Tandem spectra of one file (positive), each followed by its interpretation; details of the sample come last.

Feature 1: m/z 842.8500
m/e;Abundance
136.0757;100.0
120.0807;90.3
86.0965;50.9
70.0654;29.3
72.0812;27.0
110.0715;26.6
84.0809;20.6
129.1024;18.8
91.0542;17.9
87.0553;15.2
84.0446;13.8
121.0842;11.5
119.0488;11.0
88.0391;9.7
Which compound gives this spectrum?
By mass alone: 136.0757 C8H10NO+, 129.1024 C6H13N2O+, 120.0807 C8H10N+, 110.0715 C5H8N3+, 91.0542 C7H7+, 88.0391 C3H6NO2+, 87.0553 C3H7N2O+, 86.0965 C5H12N+, 84.0809 C5H10N+, 84.0446 C4H6NO+, 72.0812 C4H10N+, 70.0654 C4H8N+. Often a marker: 136.0757 (tyrosine immonium), 120.0807 (phenylalanine immonium), 110.0715 (histidine immonium); isomers are possible. Observed at 4.5 min.

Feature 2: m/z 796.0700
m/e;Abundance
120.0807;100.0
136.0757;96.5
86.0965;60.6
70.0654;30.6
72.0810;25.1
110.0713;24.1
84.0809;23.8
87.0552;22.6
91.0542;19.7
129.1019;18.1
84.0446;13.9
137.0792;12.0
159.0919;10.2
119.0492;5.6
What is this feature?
By mass alone: 159.0919 C10H11N2+, 136.0757 C8H10NO+, 120.0807 C8H10N+, 110.0713 C5H8N3+, 91.0542 C7H7+, 87.0552 C3H7N2O+, 86.0965 C5H12N+, 84.0809 C5H10N+, 84.0446 C4H6NO+, 72.0810 C4H10N+, 70.0654 C4H8N+. Often a marker: 136.0757 (tyrosine immonium), 120.0807 (phenylalanine immonium), 110.0713 (histidine immonium); isomers are possible. Observed at 4.3 min.

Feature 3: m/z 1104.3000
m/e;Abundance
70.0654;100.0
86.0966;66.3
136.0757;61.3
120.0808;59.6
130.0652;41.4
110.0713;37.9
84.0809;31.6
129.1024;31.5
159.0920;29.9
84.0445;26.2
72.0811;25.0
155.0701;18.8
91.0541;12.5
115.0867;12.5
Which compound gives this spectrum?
By mass alone: 159.0920 C10H11N2+, 155.0701 C8H11O3+, 136.0757 C8H10NO+, 130.0652 C9H8N+, 129.1024 C6H13N2O+, 120.0808 C8H10N+, 115.0867 C5H11N2O+, 110.0713 C5H8N3+, 91.0541 C7H7+, 86.0966 C5H12N+, 84.0809 C5H10N+, 84.0445 C4H6NO+, 72.0811 C4H10N+, 70.0654 C4H8N+. Often a marker: 159.0920 (tryptophan immonium), 136.0757 (tyrosine immonium), 130.0652 (indole methylene); isomers are possible. Observed at 4.7 min.

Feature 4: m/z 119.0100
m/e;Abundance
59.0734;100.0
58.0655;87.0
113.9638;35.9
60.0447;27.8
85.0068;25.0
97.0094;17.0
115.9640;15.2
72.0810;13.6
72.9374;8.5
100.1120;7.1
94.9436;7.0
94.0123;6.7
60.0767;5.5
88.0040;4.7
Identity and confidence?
Unknown. Observed at 7.6 min.

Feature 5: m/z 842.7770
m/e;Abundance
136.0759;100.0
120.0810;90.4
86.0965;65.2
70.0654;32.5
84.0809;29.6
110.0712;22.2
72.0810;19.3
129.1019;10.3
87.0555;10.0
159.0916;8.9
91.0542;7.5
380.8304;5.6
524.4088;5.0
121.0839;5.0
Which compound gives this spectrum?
By mass alone: 159.0916 C10H11N2+, 136.0759 C8H10NO+, 120.0810 C8H10N+, 110.0712 C5H8N3+, 91.0542 C7H7+, 87.0555 C3H7N2O+, 86.0965 C5H12N+, 84.0809 C5H10N+, 72.0810 C4H10N+, 70.0654 C4H8N+. Often a marker: 136.0759 (tyrosine immonium), 120.0810 (phenylalanine immonium), 110.0712 (histidine immonium); isomers are possible. Observed at 4.7 min.

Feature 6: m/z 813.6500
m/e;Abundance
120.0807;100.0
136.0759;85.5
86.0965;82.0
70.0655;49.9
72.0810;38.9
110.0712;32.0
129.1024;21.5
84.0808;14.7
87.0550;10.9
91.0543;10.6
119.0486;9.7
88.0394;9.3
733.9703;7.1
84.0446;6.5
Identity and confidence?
By mass alone: 136.0759 C8H10NO+, 129.1024 C6H13N2O+, 120.0807 C8H10N+, 110.0712 C5H8N3+, 91.0543 C7H7+, 88.0394 C3H6NO2+, 87.0550 C3H7N2O+, 86.0965 C5H12N+, 84.0808 C5H10N+, 84.0446 C4H6NO+, 72.0810 C4H10N+, 70.0655 C4H8N+. Often a marker: 136.0759 (tyrosine immonium), 120.0807 (phenylalanine immonium), 110.0712 (histidine immonium); isomers are possible. Observed at 4.4 min.

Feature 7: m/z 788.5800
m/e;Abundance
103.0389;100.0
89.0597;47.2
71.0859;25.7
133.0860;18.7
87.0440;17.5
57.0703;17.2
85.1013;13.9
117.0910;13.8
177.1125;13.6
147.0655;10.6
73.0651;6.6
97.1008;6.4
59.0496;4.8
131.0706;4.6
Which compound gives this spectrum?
By mass alone: 133.0860 C6H13O3+, 117.0910 C6H13O2+, 103.0389 C4H7O3+, 97.1008 C7H13+, 89.0597 C4H9O2+, 87.0440 C4H7O2+, 85.1013 C6H13+, 73.0651 C4H9O+, 71.0859 C5H11+, 57.0703 C4H9+. Often a marker: 133.0860 (polyethylene glycol unit), 89.0597 (polyethylene glycol unit); isomers are possible. Observed at 7.9 min.

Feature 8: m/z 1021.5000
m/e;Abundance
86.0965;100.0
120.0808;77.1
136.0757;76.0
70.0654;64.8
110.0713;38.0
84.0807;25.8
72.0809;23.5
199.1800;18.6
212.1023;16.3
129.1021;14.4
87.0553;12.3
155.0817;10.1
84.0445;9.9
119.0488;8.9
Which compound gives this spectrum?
By mass alone: 155.0817 C7H11N2O2+, 136.0757 C8H10NO+, 129.1021 C6H13N2O+, 120.0808 C8H10N+, 110.0713 C5H8N3+, 87.0553 C3H7N2O+, 86.0965 C5H12N+, 84.0807 C5H10N+, 84.0445 C4H6NO+, 72.0809 C4H10N+, 70.0654 C4H8N+. Often a marker: 136.0757 (tyrosine immonium), 120.0808 (phenylalanine immonium), 110.0713 (histidine immonium); isomers are possible. Observed at 4.6 min.

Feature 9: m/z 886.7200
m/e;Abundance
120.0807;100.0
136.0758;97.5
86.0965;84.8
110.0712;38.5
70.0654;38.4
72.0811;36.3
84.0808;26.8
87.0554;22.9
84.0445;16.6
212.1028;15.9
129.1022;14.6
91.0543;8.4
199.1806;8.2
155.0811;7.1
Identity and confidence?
By mass alone: 136.0758 C8H10NO+, 129.1022 C6H13N2O+, 120.0807 C8H10N+, 110.0712 C5H8N3+, 91.0543 C7H7+, 87.0554 C3H7N2O+, 86.0965 C5H12N+, 84.0808 C5H10N+, 84.0445 C4H6NO+, 72.0811 C4H10N+, 70.0654 C4H8N+. Often a marker: 136.0758 (tyrosine immonium), 120.0807 (phenylalanine immonium), 110.0712 (histidine immonium); isomers are possible. Observed at 4.3 min.

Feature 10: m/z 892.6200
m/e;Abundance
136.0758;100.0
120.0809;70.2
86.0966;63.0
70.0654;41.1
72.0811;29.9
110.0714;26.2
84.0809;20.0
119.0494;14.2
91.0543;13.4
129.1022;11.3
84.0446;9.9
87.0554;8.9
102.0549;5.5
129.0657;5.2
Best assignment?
By mass alone: 136.0758 C8H10NO+, 129.1022 C6H13N2O+, 129.0657 C5H9N2O2+, 120.0809 C8H10N+, 110.0714 C5H8N3+, 102.0549 C4H8NO2+, 91.0543 C7H7+, 87.0554 C3H7N2O+, 86.0966 C5H12N+, 84.0809 C5H10N+, 84.0446 C4H6NO+, 72.0811 C4H10N+, 70.0654 C4H8N+. Often a marker: 136.0758 (tyrosine immonium), 120.0809 (phenylalanine immonium), 110.0714 (histidine immonium); isomers are possible. Observed at 4.4 min.

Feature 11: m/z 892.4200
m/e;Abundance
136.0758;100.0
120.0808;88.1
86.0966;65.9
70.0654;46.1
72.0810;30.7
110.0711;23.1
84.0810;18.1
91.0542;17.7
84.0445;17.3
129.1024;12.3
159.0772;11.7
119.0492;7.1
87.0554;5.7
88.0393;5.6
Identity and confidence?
By mass alone: 136.0758 C8H10NO+, 129.1024 C6H13N2O+, 120.0808 C8H10N+, 110.0711 C5H8N3+, 91.0542 C7H7+, 88.0393 C3H6NO2+, 87.0554 C3H7N2O+, 86.0966 C5H12N+, 84.0810 C5H10N+, 84.0445 C4H6NO+, 72.0810 C4H10N+, 70.0654 C4H8N+. Often a marker: 136.0758 (tyrosine immonium), 120.0808 (phenylalanine immonium), 110.0711 (histidine immonium); isomers are possible. Observed at 4.5 min.

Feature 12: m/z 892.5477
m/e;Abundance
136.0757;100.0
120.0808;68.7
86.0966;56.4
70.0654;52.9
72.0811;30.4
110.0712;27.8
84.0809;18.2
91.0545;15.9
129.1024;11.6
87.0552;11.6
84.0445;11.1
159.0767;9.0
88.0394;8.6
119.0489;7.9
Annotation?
By mass alone: 159.0767 C6H11N2O3+, 136.0757 C8H10NO+, 129.1024 C6H13N2O+, 120.0808 C8H10N+, 110.0712 C5H8N3+, 91.0545 C7H7+, 88.0394 C3H6NO2+, 87.0552 C3H7N2O+, 86.0966 C5H12N+, 84.0809 C5H10N+, 84.0445 C4H6NO+, 72.0811 C4H10N+, 70.0654 C4H8N+. Often a marker: 136.0757 (tyrosine immonium), 120.0808 (phenylalanine immonium), 110.0712 (histidine immonium); isomers are possible. Observed at 4.4 min.

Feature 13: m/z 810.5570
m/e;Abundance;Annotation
89.0598;100.0;C4H9O2+
133.0859;66.9;C6H13O3+
71.0858;37.7;C5H11+
87.0441;25.5;C4H7O2+
85.1013;23.7;C6H13+
291.2310;23.4;C19H31O2+
177.1123;20.4;C8H17O4+
247.2056;18.4;C17H27O+
57.0703;15.4;C4H9+
131.0700;11.4;C6H11O3+
121.0648;10.5;C8H9O+
147.0804;7.8;C10H11O+
447.3465;5.5;
165.0909;5.2;C10H13O2+
What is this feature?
[M+NH4]+ of C41H76O14; a weak lead is CCCCCCCCCc1ccc(OCCOCCOCCOCCOCCOCCOCCOCCOCCOCCOCCOCCOCCO)cc1 or something close to it. Estimated probability 0.52. Observed at 6.7 min.
Candidates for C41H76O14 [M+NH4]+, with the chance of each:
CCCCCCCCCc1ccc(OCCOCCOCCOCCOCCOCCOCCOCCOCCOCCOCCOCCOCCO)cc1 23%
CCCCCCC(C)(C)c1ccc(OCCOCCOCCOCCOCCOCCOCCOCCOCCOCCOCCOCCOCCO)cc1 5%
CCC(C)CCC(CC)c1ccc(OCCOCCOCCOCCOCCOCCOCCOCCOCCOCCOCCOCCOCCO)cc1 5%
CCCCCC(C)(CC)c1ccc(OCCOCCOCCOCCOCCOCCOCCOCCOCCOCCOCCOCCOCCO)cc1 3%
other 64%

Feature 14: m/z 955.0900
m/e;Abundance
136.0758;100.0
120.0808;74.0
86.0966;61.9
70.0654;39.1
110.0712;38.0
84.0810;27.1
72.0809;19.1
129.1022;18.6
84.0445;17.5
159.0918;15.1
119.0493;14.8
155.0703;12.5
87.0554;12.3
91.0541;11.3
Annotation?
By mass alone: 159.0918 C10H11N2+, 155.0703 C8H11O3+, 136.0758 C8H10NO+, 129.1022 C6H13N2O+, 120.0808 C8H10N+, 110.0712 C5H8N3+, 91.0541 C7H7+, 87.0554 C3H7N2O+, 86.0966 C5H12N+, 84.0810 C5H10N+, 84.0445 C4H6NO+, 72.0809 C4H10N+, 70.0654 C4H8N+. Often a marker: 159.0918 (tryptophan immonium), 136.0758 (tyrosine immonium), 120.0808 (phenylalanine immonium); isomers are possible. Observed at 4.5 min.

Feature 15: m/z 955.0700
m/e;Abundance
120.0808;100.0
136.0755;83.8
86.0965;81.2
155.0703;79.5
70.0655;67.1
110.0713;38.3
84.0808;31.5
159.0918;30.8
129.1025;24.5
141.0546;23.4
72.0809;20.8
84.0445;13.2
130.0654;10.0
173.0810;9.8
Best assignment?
By mass alone: 159.0918 C10H11N2+, 155.0703 C8H11O3+, 141.0546 C7H9O3+, 136.0755 C8H10NO+, 130.0654 C9H8N+, 129.1025 C6H13N2O+, 120.0808 C8H10N+, 110.0713 C5H8N3+, 86.0965 C5H12N+, 84.0808 C5H10N+, 84.0445 C4H6NO+, 72.0809 C4H10N+, 70.0655 C4H8N+. Often a marker: 159.0918 (tryptophan immonium), 136.0755 (tyrosine immonium), 120.0808 (phenylalanine immonium); isomers are possible. Observed at 5.1 min.

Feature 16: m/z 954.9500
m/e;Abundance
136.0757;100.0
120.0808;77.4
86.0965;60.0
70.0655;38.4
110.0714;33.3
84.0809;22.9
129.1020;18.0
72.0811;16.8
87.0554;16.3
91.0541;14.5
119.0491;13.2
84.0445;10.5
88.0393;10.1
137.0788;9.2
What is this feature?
By mass alone: 136.0757 C8H10NO+, 129.1020 C6H13N2O+, 120.0808 C8H10N+, 110.0714 C5H8N3+, 91.0541 C7H7+, 88.0393 C3H6NO2+, 87.0554 C3H7N2O+, 86.0965 C5H12N+, 84.0809 C5H10N+, 84.0445 C4H6NO+, 72.0811 C4H10N+, 70.0655 C4H8N+. Often a marker: 136.0757 (tyrosine immonium), 120.0808 (phenylalanine immonium), 110.0714 (histidine immonium); isomers are possible. Observed at 4.3 min.

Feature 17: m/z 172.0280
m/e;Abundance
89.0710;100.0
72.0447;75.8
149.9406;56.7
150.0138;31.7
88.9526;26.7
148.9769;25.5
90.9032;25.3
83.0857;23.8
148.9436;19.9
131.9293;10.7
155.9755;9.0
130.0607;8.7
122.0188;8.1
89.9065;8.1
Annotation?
Unknown. Observed at 7.6 min.

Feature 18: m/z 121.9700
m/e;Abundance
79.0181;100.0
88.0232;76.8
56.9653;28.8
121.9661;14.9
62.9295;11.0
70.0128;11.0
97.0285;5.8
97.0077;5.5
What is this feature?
No annotation. Observed at 12.4 min.

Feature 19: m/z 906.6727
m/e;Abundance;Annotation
89.0597;100.0;C4H9O2+
133.0860;57.7;C6H13O3+
71.0859;29.7;C5H11+
177.1114;24.3;C8H17O4+
57.0703;11.9;C4H9+
85.1014;8.3;C6H13+
765.3544;7.7;
628.5176;7.4;
564.6375;6.9;
297.0010;6.7;
174.1474;6.4;
73.8849;5.9;
56.0462;5.5;
What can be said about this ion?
Ion C45H96NO16+, likely [M+NH4]+ of C45H92O16; structure open. Estimated probability 0.77. Observed at 7.8 min.
Candidates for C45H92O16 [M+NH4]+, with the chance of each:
CCCCCCCCCCCCCCCOCCOCCOCCOCCOCCOCCOCCOCCOCCOCCOCCOCCOCCOCCOCCO 48%
other 52%

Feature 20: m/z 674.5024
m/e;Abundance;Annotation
59.0496;100.0;C3H7O+
117.0908;38.5;C6H13O2+
89.0596;34.2;C4H9O2+ from *COC(C)CO
175.1334;16.8;C9H19O3+
133.0862;15.9;C6H13O3+
585.4647;8.2;
123.0583;8.0;
69.0700;7.6;C5H9+
83.0857;7.5;C6H11+
128.9130;6.4;
Which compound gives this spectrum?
[M+NH4]+ of C33H68O12, probably PPG (11), CC(O)COC(C)COC(C)COC(C)COC(C)COC(C)COC(C)COC(C)COC(C)COC(C)COC(C)CO. Estimated probability 0.88. Observed at 5.5 min.
Candidates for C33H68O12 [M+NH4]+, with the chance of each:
PPG (11), CC(O)COC(C)COC(C)COC(C)COC(C)COC(C)COC(C)COC(C)COC(C)COC(C)COC(C)CO 88%
other 12%

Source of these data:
Organism: Homo sapiens
MS platform: Q Exactive
Preparation in this study: Saliva dried, resuspended in 80% methanol-20% water, diluted 5x, injected in 50% MeOH; C18 reverse-phase UHPLC, Thermo Q Exactive, positive ESI, data-dependent MS/MS.
Study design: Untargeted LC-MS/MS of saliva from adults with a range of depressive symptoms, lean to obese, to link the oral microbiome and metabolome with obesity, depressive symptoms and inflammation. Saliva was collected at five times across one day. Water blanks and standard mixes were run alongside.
This injection: time: 12:00 h; extract: 80% methanol; material: saliva
Data set: SEED - Saliva Dataset
